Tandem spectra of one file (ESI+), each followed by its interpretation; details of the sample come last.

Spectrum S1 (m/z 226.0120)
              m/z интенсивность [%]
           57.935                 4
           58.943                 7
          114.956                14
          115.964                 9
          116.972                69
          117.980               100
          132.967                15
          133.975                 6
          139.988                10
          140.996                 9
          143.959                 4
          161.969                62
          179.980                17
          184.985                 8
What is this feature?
Reads as inorganic or metal-containing ion. Confidence 0.80. Retention 6.8 min.

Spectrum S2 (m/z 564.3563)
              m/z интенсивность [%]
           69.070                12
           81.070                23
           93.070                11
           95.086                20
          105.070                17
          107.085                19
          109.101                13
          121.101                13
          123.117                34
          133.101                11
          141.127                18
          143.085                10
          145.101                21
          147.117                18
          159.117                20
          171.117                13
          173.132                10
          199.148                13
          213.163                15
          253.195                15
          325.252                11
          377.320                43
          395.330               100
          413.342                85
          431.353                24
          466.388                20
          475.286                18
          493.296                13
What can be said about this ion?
Likely formula C28H50O8S ([M+NH4]+, ion C28H54NO8S+). Confidence 0.84. Retention 6.9 min.
Candidates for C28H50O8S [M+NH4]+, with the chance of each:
  0.13 CC(CCC(C)(O)C(C)(C)OS(=O)(=O)O)C1CCC2C3C(O)CC4CC(O)CCC4(C)C3CC(O)C12C (in silico)
  0.87 something else

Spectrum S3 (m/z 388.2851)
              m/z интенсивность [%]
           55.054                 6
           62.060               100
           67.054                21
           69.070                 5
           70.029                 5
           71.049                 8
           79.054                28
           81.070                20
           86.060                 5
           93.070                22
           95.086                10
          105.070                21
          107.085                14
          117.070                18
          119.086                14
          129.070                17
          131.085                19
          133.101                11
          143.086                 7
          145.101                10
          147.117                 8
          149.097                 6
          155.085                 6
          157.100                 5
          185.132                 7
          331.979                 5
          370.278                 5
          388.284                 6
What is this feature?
Tentatively the lipid NAE 22:6;O (C24H37NO3, [M+H]+). Confidence 0.55. Retention 6.7 min.

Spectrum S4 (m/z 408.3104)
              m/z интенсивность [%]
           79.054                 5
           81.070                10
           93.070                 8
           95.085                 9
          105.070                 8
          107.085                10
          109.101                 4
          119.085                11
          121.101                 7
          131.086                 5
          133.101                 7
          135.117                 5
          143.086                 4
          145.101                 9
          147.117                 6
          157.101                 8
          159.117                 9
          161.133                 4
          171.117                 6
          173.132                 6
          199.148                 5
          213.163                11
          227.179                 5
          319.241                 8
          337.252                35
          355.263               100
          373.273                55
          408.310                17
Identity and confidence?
Mass differences fit H2O + NH3 to 373.273. Tentatively 7alpha-hydroxy-3-oxo-5beta-cholan-24-oate, CC(CCC(=O)O)C1CCC2C3C(O)CC4CC(=O)CCC4(C)C3CCC12C or a related isomer (C24H38O4, [M+NH4]+). Confidence 0.67. Retention 6.9 min.
Candidates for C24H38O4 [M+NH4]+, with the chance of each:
  0.30 Apocholic acid, CC(CCC(=O)O)C1CCC2=C3CCC4CC(O)CCC4(C)C3CC(O)C21C
  0.12 7alpha-hydroxy-3-oxo-5beta-cholan-24-oate, CC(CCC(=O)O)C1CCC2C3C(O)CC4CC(=O)CCC4(C)C3CCC12C
  0.58 something else

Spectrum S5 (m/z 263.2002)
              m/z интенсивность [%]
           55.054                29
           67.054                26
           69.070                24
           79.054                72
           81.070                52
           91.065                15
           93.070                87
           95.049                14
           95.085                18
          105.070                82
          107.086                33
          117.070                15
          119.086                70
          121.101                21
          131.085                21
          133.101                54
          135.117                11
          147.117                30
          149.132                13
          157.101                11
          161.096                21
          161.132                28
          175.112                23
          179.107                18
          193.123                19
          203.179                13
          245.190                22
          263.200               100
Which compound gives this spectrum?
Mass differences fit H2O to 245.190, C2H4O2 to 203.179. Tentatively the lipid FA 17:3;O (C17H28O3, [M+H-H2O]+). Confidence 0.68. Retention 6.9 min.

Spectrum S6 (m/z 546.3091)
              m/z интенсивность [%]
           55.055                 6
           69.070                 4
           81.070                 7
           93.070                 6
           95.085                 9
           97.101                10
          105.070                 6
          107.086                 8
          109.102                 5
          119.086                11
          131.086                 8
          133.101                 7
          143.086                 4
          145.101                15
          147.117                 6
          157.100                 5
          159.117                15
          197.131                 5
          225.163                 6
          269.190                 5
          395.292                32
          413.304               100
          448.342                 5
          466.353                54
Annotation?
Mass differences fit SO3 to 466.353. Ion formula C27H48NO8S+; adduct and structure open. Retention 6.8 min.

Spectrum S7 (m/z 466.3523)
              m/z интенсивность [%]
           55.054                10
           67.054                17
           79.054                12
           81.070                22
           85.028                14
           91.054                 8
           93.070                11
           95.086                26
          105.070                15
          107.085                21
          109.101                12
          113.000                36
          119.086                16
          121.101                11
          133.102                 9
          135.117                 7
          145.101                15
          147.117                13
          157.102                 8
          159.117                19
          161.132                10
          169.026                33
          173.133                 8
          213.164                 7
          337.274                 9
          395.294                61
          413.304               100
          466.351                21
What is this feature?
Likely formula C27H44O5 ([M+NH4]+, ion C27H48NO5+). Confidence 0.73. Retention 6.8 min.
Candidates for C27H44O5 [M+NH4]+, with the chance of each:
  0.21 CC(=CCCC(C)C1CCC2C3C(O)CC4CC(O)CCC4(C)C3CC(O)C12C)C(=O)O
  0.05 C=CCC1C(O)C2C(CC(O)C3(C)C(C(C)CCC(=O)O)CCC23)C2(C)CCC(O)CC12
  0.74 something else

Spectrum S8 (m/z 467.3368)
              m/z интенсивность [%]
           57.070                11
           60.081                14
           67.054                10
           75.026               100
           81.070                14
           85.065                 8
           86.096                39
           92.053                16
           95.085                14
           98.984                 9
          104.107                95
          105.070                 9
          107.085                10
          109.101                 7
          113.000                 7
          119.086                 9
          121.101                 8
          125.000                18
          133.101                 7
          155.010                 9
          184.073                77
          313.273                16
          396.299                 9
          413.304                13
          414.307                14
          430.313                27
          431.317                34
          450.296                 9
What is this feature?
Mass differences fit 2 H2O to 431.317. By mass alone: 107.085 C8H11+, 104.107 C5H14NO+, 95.085 C7H11+, 86.096 C5H12N+, 81.070 C6H9+, 67.054 C5H7+, 60.081 C3H10N+, 57.070 C4H9+. Retention 7.0 min.

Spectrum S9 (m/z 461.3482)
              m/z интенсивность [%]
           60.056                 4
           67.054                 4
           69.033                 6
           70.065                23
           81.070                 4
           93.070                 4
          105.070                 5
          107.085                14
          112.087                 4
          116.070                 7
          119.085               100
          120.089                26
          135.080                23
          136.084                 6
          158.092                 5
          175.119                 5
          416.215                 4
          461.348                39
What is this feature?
Ion formula probably C26H45N4O3+. This scan alone may not settle the call. Confidence 0.79. Retention 6.7 min.

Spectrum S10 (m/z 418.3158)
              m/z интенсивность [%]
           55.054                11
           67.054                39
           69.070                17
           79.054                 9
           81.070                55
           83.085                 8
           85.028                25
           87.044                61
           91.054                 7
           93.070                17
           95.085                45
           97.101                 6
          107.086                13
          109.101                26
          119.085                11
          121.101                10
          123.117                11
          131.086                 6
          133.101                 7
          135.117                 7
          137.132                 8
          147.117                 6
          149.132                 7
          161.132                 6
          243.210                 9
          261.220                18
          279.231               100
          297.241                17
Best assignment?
By mass alone: 109.101 C8H13+, 95.085 C7H11+, 93.070 C7H9+, 87.044 C4H7O2+, 85.028 C4H5O2+, 81.070 C6H9+, 69.070 C5H9+, 67.054 C5H7+. Candidate ion formulas, none certain: C22H44NO6+ (score 0.36, explains 81%). Retention 6.7 min.

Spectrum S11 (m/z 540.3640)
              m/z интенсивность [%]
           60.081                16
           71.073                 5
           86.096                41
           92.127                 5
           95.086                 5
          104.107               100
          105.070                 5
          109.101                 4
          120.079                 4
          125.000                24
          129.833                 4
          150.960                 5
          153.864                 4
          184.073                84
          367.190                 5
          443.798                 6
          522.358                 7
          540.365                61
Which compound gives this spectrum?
Likely formula C26H54NO8P ([M+H]+, ion C26H55NO8P+). Confidence 0.94. Retention 6.8 min.

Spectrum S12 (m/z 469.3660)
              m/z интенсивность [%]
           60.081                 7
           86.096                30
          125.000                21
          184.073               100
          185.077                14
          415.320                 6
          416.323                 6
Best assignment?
By mass alone: 86.096 C5H12N+, 60.081 C3H10N+. Retention 6.8 min.

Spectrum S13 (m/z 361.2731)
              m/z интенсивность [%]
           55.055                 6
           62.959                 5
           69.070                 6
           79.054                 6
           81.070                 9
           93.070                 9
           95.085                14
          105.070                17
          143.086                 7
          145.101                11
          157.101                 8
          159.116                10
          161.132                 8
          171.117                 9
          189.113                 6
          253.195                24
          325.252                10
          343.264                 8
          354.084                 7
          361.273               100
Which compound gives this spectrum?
Mass differences fit 2 H2O to 325.252. Ion formula C23H37O3+; adduct and structure open. Confidence 0.97. Retention 6.7 min.
Candidates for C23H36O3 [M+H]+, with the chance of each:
  0.06 CC(=O)C(C)C1CCC2C3C(=O)CC4CC(O)CCC4(C)C3CCC12C
  0.06 COC1OC2CC3C4CC=C5CC(O)CCC5(C)C4CCC3(C)C2C1C
  0.88 something else

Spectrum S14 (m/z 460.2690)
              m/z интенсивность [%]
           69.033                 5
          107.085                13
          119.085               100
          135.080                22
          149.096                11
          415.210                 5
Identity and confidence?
Ion formula probably C26H38NO6+. This scan alone may not settle the call. Confidence 0.70. Retention 6.8 min.

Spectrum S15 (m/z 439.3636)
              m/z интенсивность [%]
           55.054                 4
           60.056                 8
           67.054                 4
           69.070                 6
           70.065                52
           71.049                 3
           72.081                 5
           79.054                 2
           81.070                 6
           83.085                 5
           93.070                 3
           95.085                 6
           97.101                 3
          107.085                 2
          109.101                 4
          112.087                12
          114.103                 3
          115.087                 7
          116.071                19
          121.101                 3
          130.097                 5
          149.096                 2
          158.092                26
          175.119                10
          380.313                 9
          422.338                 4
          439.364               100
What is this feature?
Tentatively the lipid FA 18:1 amide of arginine (C24H46N4O3, [M+H]+). Confidence 0.52. Retention 7.0 min.

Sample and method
Organism or sample type: Mus musculus
Acquired on: Q Exactive
Study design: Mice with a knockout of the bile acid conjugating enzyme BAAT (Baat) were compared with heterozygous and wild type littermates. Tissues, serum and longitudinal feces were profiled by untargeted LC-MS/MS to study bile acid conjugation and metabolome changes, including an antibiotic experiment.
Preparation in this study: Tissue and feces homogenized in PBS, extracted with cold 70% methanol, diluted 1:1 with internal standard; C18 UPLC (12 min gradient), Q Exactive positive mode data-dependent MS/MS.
Sample: extract: 70% methanol; genotype: Baat knockout; material: cecum
Dataset: BAAT knockout mouse metabolome
MassIVE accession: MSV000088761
